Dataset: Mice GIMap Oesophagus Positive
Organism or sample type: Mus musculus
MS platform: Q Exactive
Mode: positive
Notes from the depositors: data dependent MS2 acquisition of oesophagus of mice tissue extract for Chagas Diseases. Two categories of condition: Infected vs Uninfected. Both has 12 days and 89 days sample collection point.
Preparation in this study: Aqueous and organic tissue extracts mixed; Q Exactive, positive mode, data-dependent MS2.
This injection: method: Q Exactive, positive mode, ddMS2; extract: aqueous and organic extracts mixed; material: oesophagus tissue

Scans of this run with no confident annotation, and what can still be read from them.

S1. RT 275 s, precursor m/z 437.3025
55.0544	8 (C4H7+)
57.0338	3
57.0700	7 (C4H9+)
69.0699	15 (C5H9+)
71.0855	5 (C5H11+)
83.0855	10 (C6H11+)
95.0856	5 (C7H11+)
97.1011	11 (C7H13+)
112.9998	100 (CH6O4P+)
169.0259	43 (C4H10O5P+)
What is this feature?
Likely formula C22H45O6P ([M+H]+, ion C22H46O6P+). Likely class: Glycerophospholipids. (p = 0.82).
Possible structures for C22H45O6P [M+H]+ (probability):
18% CCCCCCCCC=CCCCCCCCCOCC(O)COP(=O)(O)OC (in silico)
82% none of these

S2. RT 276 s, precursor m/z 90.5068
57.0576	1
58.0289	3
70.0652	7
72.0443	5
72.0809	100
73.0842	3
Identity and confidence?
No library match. No formula scored well.

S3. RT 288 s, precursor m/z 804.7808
67.0544	6 (C5H7+)
79.0543	5 (C6H7+)
81.0699	5 (C6H9+)
82.0652	24 (C5H8N+)
95.0855	5 (C7H11+)
96.0807	5 (C6H10N+)
264.2687	16 (C18H34N+)
280.2997	9 (C19H38N+)
292.2999	100 (C20H38N+)
310.3105	9 (C20H40NO+)
Identity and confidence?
Likely formula C52H101NO4 ([M+H]+, ion C52H102NO4+). (p = 0.72)

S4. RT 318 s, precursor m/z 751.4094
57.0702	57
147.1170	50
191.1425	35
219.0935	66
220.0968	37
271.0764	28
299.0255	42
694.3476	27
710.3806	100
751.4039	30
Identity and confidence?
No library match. No formula scored well. Fragments with one fitting formula: 147.1170 C11H15+, 57.0702 C4H9+.

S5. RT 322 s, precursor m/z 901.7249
67.0544	91 (C5H7+)
69.0700	33 (C5H9+)
79.0543	34 (C6H7+)
81.0699	91 (C6H9+)
93.0699	39 (C7H9+)
95.0856	73 (C7H11+)
601.5193	33 (C39H69O4+)
602.5229	75
604.5388	40
901.7240	100 (C57H98NaO6+ precursor)
Identity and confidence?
Ion formula probably C57H98NaO6+.

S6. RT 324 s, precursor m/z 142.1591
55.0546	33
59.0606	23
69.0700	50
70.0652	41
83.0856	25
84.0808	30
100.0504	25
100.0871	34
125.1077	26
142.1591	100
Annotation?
The ion is C9H20N+.

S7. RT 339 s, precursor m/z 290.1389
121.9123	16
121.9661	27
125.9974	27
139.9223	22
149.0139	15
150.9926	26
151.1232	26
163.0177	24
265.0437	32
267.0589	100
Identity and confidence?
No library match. No formula scored well. Fragments with one fitting formula: 151.1232 C9H15N2+.

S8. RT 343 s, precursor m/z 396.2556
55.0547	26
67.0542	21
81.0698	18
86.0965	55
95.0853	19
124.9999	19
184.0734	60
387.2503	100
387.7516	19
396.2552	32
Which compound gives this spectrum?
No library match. No formula scored well. Fragments with one fitting formula: 95.0853 C7H11+, 86.0965 C5H12N+, 81.0698 C6H9+, 67.0542 C5H7+, 55.0547 C4H7+.

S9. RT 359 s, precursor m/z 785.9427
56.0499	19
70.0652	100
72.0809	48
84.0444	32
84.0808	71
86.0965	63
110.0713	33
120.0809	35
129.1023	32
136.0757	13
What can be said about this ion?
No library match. No formula scored well. Fragments with one fitting formula: 136.0757 C8H10NO+, 129.1023 C6H13N2O+, 120.0809 C8H10N+, 110.0713 C5H8N3+, 86.0965 C5H12N+, 84.0808 C5H10N+, 84.0444 C4H6NO+, 72.0809 C4H10N+, 70.0652 C4H8N+, 56.0499 C3H6N+. Often a marker: 120.0809 (phenylalanine immonium), 110.0713 (histidine immonium), 84.0808 (lysine or pipecolate immonium); isomers are possible.

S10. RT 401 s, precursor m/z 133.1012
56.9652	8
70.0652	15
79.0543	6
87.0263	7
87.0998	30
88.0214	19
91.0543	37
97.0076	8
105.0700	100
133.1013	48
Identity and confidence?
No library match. No formula scored well. Losses from the precursor: C2H4 to 105.0700, C3H6 to 91.0543. Fragments with one fitting formula: 105.0700 C8H9+, 91.0543 C7H7+, 79.0543 C6H7+. Often a marker: 91.0543 (benzyl or tropylium); isomers are possible.

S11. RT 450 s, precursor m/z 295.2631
55.0546	61 (C4H7+)
67.0544	57 (C5H7+)
69.0700	100 (C5H9+)
81.0699	94 (C6H9+)
83.0855	67 (C6H11+)
95.0855	88 (C7H11+)
97.1012	58 (C7H13+)
109.1012	48 (C8H13+)
245.2263	87 (C18H29+)
263.2370	97 (C18H31O+)
Identity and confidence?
Tentatively the lipid FA 18:1;O methyl ester (C19H36O3, [M+H-H2O]+). (p = 0.66)
